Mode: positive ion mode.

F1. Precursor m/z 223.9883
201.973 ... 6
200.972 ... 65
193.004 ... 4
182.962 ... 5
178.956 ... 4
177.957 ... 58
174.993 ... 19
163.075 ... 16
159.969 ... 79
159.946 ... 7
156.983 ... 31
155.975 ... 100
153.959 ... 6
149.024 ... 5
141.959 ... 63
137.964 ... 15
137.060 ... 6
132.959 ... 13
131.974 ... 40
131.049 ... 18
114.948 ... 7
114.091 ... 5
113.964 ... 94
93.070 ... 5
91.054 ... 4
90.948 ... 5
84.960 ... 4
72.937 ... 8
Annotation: Reads as inorganic or metal-containing ion. Observed at 8.2 min.

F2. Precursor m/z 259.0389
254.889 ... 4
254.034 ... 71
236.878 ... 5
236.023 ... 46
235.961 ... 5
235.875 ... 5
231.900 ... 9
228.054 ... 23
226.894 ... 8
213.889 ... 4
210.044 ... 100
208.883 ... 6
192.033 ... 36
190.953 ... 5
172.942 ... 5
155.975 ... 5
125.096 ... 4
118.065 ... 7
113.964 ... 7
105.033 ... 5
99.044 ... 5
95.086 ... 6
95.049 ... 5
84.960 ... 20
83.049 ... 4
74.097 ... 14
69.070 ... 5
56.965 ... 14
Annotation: Reads as metal adduct ion. Observed at 8.2 min.

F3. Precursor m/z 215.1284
215.127 ... 27 (C11H19O4+ precursor)
197.080 ... 15
176.938 ... 16
173.024 ... 12
168.018 ... 39
161.132 ... 38
161.096 ... 18 (C11H13O+ loss of 3 H2O)
155.975 ... 18
153.091 ... 33 (C9H13O2+ loss of C2H6O2)
151.938 ... 53
151.148 ... 15
151.112 ... 90 (C10H15O+ loss of CH2O2 + H2O)
150.007 ... 100
149.940 ... 13
133.101 ... 95 (C10H13+ loss of CH6O4)
121.101 ... 32 (C9H13+ loss of C2H6O4)
113.964 ... 30
109.101 ... 59 (C8H13+ loss of C3H6O4)
107.085 ... 15 (C8H11+ loss of C3H8O4)
95.086 ... 97 (C7H11+ loss of C4H8O4)
95.049 ... 15 (C6H7O+ loss of C5H12O3)
93.070 ... 14 (C7H9+ loss of C4H10O4)
91.054 ... 13 (C7H7+ loss of C4H12O4)
84.960 ... 42
83.086 ... 17 (C6H11+ loss of C5H8O4)
81.070 ... 46 (C6H9+ loss of C5H10O4)
69.070 ... 30 (C5H9+ loss of C6H10O4)
56.965 ... 15
Annotation: Ion C11H19O4+, likely [M+H]+ of C11H18O4; structure open. This scan alone may not settle the call. Observed at 8.2 min.

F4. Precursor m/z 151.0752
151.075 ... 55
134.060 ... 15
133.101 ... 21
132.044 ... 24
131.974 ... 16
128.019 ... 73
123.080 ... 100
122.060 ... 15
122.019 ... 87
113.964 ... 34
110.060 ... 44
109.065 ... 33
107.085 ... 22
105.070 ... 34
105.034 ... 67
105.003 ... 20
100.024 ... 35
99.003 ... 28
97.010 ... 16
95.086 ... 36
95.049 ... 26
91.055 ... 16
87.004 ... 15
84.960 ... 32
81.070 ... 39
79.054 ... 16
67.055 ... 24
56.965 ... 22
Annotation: The ion is C9H11O2+. Possibly formed in the source. Observed at 8.3 min.

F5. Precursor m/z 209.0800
203.939 ... 8
191.106 ... 17
191.070 ... 7 (C11H11O3+ loss of H2O)
177.055 ... 8 (C10H9O3+ loss of CH4O)
167.070 ... 8 (C9H11O3+ loss of C2H2O)
163.112 ... 13
149.096 ... 10
149.060 ... 100 (C9H9O2+ loss of C2H4O2)
147.044 ... 9 (C9H7O2+ loss of C2H6O2)
145.101 ... 8
143.997 ... 24
135.117 ... 7
135.044 ... 51 (C8H7O2+ loss of C3H6O2)
131.049 ... 46 (C9H7O+ loss of C2H6O3)
125.986 ... 9
123.044 ... 21 (C7H7O2+ loss of C4H6O2)
121.101 ... 8 (C9H13+ loss of C2O4)
120.981 ... 9
107.085 ... 8 (C8H11+ loss of C3H2O4)
105.070 ... 8 (C8H9+ loss of C3H4O4)
105.034 ... 43 (C7H5O+ loss of C4H8O3)
102.970 ... 16
95.049 ... 8 (C6H7O+ loss of C5H6O3)
91.055 ... 11 (C7H7+ loss of C4H6O4)
84.960 ... 90
81.070 ... 8 (C6H9+ loss of C5H4O4)
79.054 ... 7 (C6H7+ loss of C5H6O4)
55.018 ... 8 (C3H3O+ loss of C8H10O3)
Annotation: Tentative composition C11H13O4+. This scan alone may not settle the call. Observed at 8.3 min.

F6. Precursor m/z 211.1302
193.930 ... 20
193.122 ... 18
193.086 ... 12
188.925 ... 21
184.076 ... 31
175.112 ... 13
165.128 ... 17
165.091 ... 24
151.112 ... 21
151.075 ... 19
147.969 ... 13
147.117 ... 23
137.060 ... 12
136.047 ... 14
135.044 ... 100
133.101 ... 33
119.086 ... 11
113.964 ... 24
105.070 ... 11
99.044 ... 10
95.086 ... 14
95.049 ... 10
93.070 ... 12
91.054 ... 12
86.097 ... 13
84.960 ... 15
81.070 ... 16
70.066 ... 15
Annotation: Small ions: 86.097 C5H12N+. Observed at 8.3 min.

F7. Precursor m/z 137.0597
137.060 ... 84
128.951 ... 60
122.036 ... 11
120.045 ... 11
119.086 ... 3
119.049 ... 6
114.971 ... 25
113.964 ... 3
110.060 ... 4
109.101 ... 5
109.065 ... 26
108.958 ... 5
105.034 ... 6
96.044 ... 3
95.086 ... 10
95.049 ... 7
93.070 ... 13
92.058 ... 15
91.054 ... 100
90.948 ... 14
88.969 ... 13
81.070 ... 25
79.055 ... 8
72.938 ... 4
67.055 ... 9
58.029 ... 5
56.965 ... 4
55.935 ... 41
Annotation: Ion C8H9O2+, likely [M+H]+ of C8H8O2; structure open. Observed at 8.3 min.

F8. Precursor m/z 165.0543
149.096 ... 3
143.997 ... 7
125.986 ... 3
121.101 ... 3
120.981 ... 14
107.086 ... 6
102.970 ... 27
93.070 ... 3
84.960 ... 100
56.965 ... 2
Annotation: The ion is C9H9O3+. Possibly formed in the source. Much of the strong signal is not assigned to this ion. Observed at 8.3 min.

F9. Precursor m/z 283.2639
261.069 ... 5
261.042 ... 100
247.241 ... 6 (C18H31+ loss of 2 H2O)
243.031 ... 6
236.878 ... 12
231.899 ... 7
226.894 ... 6
208.883 ... 7
187.005 ... 5
163.148 ... 6
139.112 ... 5 (C9H15O+ loss of C9H20O)
135.117 ... 13 (C10H15+ loss of C8H20O2)
133.085 ... 6
123.117 ... 5 (C9H15+ loss of C9H20O2)
121.101 ... 18 (C9H13+ loss of C9H22O2)
111.080 ... 5 (C7H11O+ loss of C11H24O)
109.101 ... 15 (C8H13+ loss of C10H22O2)
107.085 ... 8 (C8H11+ loss of C10H24O2)
97.101 ... 16 (C7H13+ loss of C11H22O2)
95.086 ... 19 (C7H11+ loss of C11H24O2)
93.070 ... 6 (C7H9+ loss of C11H26O2)
89.060 ... 12
85.101 ... 6 (C6H13+ loss of C12H22O2)
83.086 ... 19 (C6H11+)
81.070 ... 23 (C6H9+)
71.086 ... 19 (C5H11+)
69.070 ... 20 (C5H9+)
57.070 ... 25 (C4H9+)
Annotation: The ion is C18H35O2+. Class: Fatty Acyls. Observed at 8.3 min.

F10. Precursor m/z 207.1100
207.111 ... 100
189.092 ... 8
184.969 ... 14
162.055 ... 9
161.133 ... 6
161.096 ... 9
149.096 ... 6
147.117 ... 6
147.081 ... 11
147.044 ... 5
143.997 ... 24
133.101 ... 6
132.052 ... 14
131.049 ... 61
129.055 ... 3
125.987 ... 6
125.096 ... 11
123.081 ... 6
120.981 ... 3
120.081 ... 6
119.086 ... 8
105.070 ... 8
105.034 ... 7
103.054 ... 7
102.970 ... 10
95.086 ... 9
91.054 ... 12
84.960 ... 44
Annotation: Tentative composition C9H16N2NaO2+. Another ion of the same compound would help confirm this. Much of the strong signal is not assigned to this ion. Observed at 8.4 min.

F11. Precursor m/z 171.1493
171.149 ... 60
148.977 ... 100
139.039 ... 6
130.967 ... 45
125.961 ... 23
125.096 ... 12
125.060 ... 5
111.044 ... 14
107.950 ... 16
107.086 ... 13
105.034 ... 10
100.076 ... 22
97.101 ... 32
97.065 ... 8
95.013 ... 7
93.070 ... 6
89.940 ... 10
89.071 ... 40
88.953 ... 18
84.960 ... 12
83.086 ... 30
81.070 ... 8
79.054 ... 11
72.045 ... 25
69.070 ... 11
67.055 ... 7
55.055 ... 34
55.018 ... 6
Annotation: Tentative composition C9H19N2O+. Observed at 8.4 min.

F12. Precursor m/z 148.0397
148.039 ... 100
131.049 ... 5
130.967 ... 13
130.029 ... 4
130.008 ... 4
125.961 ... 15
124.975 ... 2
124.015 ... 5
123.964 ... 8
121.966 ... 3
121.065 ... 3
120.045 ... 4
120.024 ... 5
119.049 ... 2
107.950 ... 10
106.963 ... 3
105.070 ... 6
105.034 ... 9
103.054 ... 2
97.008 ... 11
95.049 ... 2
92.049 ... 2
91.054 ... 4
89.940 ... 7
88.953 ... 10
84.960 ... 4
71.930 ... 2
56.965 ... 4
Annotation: The ion is C8H6NO2+. This scan alone may not settle the call. Observed at 8.4 min.

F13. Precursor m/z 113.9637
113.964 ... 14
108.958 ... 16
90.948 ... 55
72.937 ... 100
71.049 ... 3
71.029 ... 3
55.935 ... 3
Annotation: Reads as iron adduct ion (FeC2H4NO+). Observed at 8.4 min.

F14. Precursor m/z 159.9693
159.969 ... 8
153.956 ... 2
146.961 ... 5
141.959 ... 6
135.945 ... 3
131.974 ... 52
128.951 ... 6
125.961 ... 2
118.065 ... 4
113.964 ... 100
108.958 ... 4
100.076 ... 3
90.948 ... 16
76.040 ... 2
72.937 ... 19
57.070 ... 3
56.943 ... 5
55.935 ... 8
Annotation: Reads as inorganic or metal-containing ion. Observed at 8.4 min.

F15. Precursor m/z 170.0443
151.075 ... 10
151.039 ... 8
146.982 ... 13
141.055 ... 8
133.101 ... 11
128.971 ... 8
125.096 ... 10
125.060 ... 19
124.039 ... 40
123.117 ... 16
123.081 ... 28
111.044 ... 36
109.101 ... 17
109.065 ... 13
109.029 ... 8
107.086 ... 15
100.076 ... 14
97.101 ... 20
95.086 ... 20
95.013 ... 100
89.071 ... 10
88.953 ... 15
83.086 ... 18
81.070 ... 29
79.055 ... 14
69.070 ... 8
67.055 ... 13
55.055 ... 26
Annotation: The ion is C7H8NO4+. This scan alone may not settle the call. Much of the strong signal is not assigned to this ion. Observed at 8.4 min.

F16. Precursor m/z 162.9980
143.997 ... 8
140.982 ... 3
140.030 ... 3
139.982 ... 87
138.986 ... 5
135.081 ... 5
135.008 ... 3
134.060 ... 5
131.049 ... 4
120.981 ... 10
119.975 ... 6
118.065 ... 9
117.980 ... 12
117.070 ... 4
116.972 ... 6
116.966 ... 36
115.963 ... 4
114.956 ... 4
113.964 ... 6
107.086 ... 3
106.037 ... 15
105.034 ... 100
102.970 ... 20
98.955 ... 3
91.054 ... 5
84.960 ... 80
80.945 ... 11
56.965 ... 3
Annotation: Reads as inorganic or metal-containing ion. Observed at 8.4 min.

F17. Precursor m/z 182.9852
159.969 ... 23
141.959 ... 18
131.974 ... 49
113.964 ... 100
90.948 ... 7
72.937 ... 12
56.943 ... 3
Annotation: Reads as inorganic or metal-containing ion. Observed at 8.4 min.

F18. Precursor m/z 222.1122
222.112 ... 100 (C12H16NO3+ precursor)
199.998 ... 3
181.087 ... 3 (C10H13O3+ loss of C2H3N)
178.123 ... 51 (C11H16NO+ loss of CO2)
176.982 ... 3
163.075 ... 19 (C10H11O2+ loss of C2H5NO)
163.039 ... 12 (C9H7O3+ loss of C3H9N)
161.133 ... 4
161.096 ... 8 (C11H13O+ loss of CH3NO2)
155.974 ... 4
153.980 ... 4
149.023 ... 4 (C8H5O3+ loss of C4H11N)
137.060 ... 7 (C8H9O2+ loss of C4H7NO)
135.044 ... 17 (C8H7O2+ loss of C4H9NO)
131.049 ... 22 (C9H7O+ loss of C3H9NO2)
119.085 ... 4 (C9H11+ loss of C3H5NO3)
119.049 ... 50 (C8H7O+ loss of C4H9NO2)
118.041 ... 3
114.091 ... 3 (C6H12NO+ loss of C6H4O2)
107.086 ... 3 (C8H11+ loss of C4H5NO3)
105.070 ... 3 (C8H9+ loss of C4H7NO3)
105.034 ... 40 (C7H5O+ loss of C5H11NO2)
93.070 ... 3 (C7H9+ loss of C5H7NO3)
91.054 ... 22 (C7H7+ loss of C5H9NO3)
84.960 ... 7
81.070 ... 3 (C6H9+ loss of C6H7NO3)
59.073 ... 4
58.066 ... 45 (C3H8N+ loss of C9H8O3)
Annotation: Ion C12H16NO3+, likely [M]+ of C12H16NO3; structure open. Observed at 8.4 min.
Ranked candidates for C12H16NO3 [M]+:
- 0.17 C[N+](C)(C)C(C(=O)O)C(=O)c1ccccc1 (in silico)
- 0.83 not listed

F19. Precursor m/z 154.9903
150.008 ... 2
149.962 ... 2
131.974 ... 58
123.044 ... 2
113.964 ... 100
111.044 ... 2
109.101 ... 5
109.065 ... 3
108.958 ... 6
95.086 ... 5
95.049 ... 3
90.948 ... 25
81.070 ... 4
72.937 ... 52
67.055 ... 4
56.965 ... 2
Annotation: Reads as inorganic or metal-containing ion. Observed at 8.4 min.

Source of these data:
Species: Homo sapiens
Instrument: Q Exactive
Method: C18 positive ESI, Q Exactive
Material: urine
Clinical group: healthy
Extract: methanol
Dataset: Amerindians UrbanizationGradient
